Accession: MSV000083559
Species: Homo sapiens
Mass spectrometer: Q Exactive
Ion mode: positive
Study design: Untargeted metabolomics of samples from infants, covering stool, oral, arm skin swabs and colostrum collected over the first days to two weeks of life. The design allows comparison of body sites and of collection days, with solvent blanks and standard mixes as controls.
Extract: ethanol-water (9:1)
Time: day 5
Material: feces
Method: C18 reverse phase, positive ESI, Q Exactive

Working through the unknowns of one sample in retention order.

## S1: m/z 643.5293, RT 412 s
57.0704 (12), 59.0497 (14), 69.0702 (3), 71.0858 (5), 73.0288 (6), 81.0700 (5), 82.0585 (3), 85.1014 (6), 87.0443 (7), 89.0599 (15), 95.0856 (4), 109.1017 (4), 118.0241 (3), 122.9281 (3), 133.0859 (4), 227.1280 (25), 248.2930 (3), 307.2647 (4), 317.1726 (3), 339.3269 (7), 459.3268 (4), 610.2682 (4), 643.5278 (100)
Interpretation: Tentative composition C39H72NaO5+.
Peak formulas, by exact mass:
  57.0704 = C4H9+
  59.0497 = C3H7O+
  69.0702 = C5H9+
  71.0858 = C5H11+
  73.0288 = C3H5O2+
  81.0700 = C6H9+
  85.1014 = C6H13+
  87.0443 = C4H7O2+
  95.0856 = C7H11+
  109.1017 = C8H13+
  227.1280 = C12H19O4+
  307.2647 = C20H35O2+
  317.1726 = C17H26NaO4+
  339.3269 = C22H43O2+
  643.5278 = C39H72NaO5+ (precursor)

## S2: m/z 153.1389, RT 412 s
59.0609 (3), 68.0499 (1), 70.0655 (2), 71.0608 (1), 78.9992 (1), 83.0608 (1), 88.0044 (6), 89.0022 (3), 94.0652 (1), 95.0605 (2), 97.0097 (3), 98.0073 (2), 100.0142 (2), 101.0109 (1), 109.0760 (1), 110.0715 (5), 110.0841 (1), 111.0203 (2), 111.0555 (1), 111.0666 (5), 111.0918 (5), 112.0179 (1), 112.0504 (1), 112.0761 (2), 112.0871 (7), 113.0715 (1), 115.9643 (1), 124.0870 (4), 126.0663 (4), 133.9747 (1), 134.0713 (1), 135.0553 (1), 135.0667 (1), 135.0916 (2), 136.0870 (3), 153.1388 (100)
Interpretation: Tentative composition C9H17N2+. A better scan would help confirm this.

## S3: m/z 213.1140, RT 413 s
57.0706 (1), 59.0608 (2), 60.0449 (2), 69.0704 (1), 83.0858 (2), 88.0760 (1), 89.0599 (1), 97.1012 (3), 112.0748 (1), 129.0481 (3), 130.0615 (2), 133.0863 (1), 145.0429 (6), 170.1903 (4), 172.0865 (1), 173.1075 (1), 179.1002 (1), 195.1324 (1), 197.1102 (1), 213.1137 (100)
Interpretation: Tentative composition C12H13N4+. This ion alone may not settle the call.

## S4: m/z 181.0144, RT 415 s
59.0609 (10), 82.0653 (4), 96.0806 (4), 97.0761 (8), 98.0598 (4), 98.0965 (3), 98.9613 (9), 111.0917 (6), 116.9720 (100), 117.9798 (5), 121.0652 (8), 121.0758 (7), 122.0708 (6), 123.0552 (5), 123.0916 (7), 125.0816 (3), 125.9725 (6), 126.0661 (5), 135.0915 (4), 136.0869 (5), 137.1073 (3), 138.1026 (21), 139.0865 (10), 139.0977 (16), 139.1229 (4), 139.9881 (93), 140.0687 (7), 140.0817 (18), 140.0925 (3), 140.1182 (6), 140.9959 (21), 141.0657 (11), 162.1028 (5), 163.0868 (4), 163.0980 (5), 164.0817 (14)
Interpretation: Likely nickel adduct ion: NiC6H9N3+.

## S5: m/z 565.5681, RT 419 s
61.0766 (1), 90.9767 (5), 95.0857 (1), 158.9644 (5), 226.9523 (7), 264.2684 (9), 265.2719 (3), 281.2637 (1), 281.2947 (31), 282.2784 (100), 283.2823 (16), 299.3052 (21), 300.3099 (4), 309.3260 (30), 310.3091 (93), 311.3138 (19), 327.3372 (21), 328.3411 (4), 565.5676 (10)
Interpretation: [M+H]+ of C36H72N2O2; probably N-[2-(hexadecanoylamino)ethyl]octadecanamide, CCCCCCCCCCCCCCCCCC(=O)NCCNC(=O)CCCCCCCCCCCCCCC or a near isomer. Class: Fatty Acyls.
Ranked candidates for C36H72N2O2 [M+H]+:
  N-[2-(hexadecanoylamino)ethyl]octadecanamide, CCCCCCCCCCCCCCCCCC(=O)NCCNC(=O)CCCCCCCCCCCCCCC (0.73)
  something else (0.27)
Peak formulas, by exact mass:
  264.2684 = C18H34N+
  281.2947 = C18H37N2+
  282.2784 = C18H36NO+
  299.3052 = C18H39N2O+
  309.3260 = C20H41N2+
  310.3091 = C20H40NO+
  327.3372 = C20H43N2O+
  565.5676 = C36H73N2O2+ (precursor)

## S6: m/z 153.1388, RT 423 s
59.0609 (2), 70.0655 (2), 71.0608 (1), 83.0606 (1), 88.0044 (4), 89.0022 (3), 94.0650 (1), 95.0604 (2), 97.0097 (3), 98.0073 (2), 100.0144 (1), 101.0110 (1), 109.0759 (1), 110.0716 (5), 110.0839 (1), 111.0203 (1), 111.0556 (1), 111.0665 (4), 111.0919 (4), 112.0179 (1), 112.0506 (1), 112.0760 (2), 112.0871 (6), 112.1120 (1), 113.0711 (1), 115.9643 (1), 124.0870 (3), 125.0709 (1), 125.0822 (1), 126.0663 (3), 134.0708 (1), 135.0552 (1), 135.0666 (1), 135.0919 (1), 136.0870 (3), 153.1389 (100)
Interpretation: Tentative composition C9H17N2+.

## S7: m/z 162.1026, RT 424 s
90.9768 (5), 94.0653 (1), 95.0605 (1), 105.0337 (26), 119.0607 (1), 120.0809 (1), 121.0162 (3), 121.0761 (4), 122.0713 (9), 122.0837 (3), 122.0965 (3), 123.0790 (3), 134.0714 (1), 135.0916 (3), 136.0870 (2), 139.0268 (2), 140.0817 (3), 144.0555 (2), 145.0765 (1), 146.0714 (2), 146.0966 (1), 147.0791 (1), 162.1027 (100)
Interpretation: Likely formula C9H11N3 ([M+H]+, ion C9H12N3+).

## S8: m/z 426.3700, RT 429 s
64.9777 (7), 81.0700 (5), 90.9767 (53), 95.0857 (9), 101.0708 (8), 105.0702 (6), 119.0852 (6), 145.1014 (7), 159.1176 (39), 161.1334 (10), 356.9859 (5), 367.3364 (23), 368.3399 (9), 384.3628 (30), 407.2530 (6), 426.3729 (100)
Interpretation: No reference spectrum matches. Formula: undetermined. By mass alone: 161.1334 C12H17+, 159.1176 C12H15+, 145.1014 C11H13+, 119.0852 C9H11+, 105.0702 C8H9+, 101.0708 C4H9N2O+, 95.0857 C7H11+, 81.0700 C6H9+.

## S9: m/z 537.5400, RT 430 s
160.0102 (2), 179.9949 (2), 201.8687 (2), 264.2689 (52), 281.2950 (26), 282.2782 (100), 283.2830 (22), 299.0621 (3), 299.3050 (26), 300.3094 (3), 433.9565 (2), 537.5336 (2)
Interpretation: Tentatively N-[2-(hexadecanoylamino)ethyl]hexadecanamide, CCCCCCCCCCCCCCCC(=O)NCCNC(=O)CCCCCCCCCCCCCCC or a related isomer (C34H68N2O2, [M+H]+). Class: Fatty Acyls.
Ranked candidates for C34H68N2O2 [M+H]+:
  N-[2-(hexadecanoylamino)ethyl]hexadecanamide, CCCCCCCCCCCCCCCC(=O)NCCNC(=O)CCCCCCCCCCCCCCC (0.70)
  something else (0.30)
Peak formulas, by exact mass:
  264.2689 = C18H34N+
  281.2950 = C18H37N2+
  282.2782 = C18H36NO+
  299.3050 = C18H39N2O+
  537.5336 = C34H69N2O2+ (precursor)

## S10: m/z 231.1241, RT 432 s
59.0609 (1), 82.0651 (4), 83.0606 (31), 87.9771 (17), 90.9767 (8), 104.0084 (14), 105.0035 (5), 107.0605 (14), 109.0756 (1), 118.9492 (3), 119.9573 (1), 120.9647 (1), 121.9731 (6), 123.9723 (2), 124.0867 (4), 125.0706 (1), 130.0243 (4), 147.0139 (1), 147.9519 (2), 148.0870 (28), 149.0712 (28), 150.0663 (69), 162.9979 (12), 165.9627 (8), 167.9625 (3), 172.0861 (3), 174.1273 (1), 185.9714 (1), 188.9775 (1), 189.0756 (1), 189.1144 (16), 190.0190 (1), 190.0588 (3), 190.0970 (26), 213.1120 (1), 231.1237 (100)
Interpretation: Tentative composition C12H15N4O+. The call may need more than this one scan.
Peak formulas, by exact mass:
  82.0651 = C5H8N+
  83.0606 = C4H7N2+
  107.0605 = C6H7N2+
  124.0867 = C6H10N3+
  148.0870 = C8H10N3+
  149.0712 = C8H9N2O+
  150.0663 = C7H8N3O+
  189.1144 = C10H13N4+
  190.0970 = C10H12N3O+
  231.1237 = C12H15N4O+ (precursor)

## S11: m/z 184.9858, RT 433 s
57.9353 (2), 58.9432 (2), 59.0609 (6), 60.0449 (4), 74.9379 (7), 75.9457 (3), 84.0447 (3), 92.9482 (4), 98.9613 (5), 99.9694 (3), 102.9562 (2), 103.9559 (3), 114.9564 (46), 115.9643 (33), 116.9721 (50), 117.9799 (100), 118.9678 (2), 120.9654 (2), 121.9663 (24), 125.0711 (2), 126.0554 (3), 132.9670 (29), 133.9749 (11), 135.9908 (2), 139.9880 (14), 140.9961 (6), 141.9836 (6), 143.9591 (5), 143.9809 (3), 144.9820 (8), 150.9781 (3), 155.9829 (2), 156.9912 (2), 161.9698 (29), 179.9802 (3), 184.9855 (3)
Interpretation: Reads as inorganic or metal-containing ion.

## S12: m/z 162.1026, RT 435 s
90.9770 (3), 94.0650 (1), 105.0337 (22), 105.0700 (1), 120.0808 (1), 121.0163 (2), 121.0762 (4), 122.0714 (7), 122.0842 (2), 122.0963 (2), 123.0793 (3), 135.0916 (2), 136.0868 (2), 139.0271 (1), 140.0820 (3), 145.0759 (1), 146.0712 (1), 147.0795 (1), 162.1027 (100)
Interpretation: Likely formula C9H11N3 ([M+H]+, ion C9H12N3+).

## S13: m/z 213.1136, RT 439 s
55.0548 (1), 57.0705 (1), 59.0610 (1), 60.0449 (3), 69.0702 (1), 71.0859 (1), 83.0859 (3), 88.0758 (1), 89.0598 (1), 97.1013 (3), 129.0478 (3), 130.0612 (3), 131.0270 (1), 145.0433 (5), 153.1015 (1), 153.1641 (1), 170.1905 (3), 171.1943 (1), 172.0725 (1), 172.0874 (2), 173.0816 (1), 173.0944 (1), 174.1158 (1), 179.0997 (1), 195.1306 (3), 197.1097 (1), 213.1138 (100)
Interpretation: Tentative composition C12H13N4+. This ion alone may not settle the call.

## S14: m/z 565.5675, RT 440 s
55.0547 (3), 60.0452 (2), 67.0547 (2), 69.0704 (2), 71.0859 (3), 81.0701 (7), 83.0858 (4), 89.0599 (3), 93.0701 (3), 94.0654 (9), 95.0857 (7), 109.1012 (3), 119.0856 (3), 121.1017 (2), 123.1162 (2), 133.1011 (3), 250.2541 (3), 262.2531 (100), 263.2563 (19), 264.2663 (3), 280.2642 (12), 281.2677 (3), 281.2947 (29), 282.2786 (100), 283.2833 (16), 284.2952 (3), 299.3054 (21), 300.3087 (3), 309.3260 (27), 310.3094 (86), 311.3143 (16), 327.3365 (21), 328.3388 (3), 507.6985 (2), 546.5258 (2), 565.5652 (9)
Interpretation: Tentatively N-[2-(hexadecanoylamino)ethyl]octadecanamide, CCCCCCCCCCCCCCCCCC(=O)NCCNC(=O)CCCCCCCCCCCCCCC or a related isomer (C36H72N2O2, [M+H]+).
Ranked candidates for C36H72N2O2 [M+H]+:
  N-[2-(hexadecanoylamino)ethyl]octadecanamide, CCCCCCCCCCCCCCCCCC(=O)NCCNC(=O)CCCCCCCCCCCCCCC (0.70)
  something else (0.30)
Peak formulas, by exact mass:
  81.0701 = C6H9+
  94.0654 = C6H8N+
  95.0857 = C7H11+
  262.2531 = C18H32N+
  280.2642 = C18H34NO+
  281.2947 = C18H37N2+
  282.2786 = C18H36NO+
  299.3054 = C18H39N2O+
  309.3260 = C20H41N2+
  310.3094 = C20H40NO+
  327.3365 = C20H43N2O+
  565.5652 = C36H73N2O2+ (precursor)

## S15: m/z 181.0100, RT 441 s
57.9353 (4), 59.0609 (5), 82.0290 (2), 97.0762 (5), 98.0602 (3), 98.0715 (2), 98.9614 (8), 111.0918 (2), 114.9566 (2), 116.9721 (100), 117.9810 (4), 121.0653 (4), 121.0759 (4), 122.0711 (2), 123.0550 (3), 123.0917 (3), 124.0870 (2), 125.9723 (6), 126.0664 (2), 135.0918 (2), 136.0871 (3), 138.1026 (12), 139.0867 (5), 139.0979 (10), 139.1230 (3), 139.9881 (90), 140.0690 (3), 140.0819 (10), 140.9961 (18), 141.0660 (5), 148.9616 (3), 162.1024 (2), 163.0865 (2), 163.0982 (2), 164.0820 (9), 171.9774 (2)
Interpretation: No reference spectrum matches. Formula: undetermined.

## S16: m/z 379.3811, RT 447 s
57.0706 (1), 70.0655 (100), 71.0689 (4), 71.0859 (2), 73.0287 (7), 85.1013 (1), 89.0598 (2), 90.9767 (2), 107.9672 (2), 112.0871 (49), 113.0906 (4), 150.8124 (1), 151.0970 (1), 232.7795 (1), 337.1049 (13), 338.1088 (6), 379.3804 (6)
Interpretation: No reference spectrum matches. Tentative formulas, best first: C23H47N4+ (score 0.12, explains 53%). By mass alone: 73.0287 C3H5O2+, 70.0655 C4H8N+. Commonly read as 70.0655 (proline immonium), though other structures fit.
